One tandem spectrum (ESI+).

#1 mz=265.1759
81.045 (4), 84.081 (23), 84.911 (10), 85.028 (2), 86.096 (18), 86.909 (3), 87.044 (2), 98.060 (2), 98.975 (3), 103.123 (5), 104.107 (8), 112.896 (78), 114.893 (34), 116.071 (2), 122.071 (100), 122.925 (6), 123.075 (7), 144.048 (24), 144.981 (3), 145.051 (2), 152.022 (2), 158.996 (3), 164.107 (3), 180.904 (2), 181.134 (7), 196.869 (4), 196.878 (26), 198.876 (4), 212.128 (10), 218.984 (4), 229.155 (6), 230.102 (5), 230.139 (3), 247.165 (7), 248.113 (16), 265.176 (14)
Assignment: Ion formula probably C11H25N2O5+. Some main peaks are unassigned, so the spectrum may be mixed. RT 0.2 min.

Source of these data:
Organism or sample type: Homo sapiens
Acquired on: Q Exactive
Study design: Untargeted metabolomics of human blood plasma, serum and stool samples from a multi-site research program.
Study: U19 BEAM-Wake Forest Metabolomic Samples
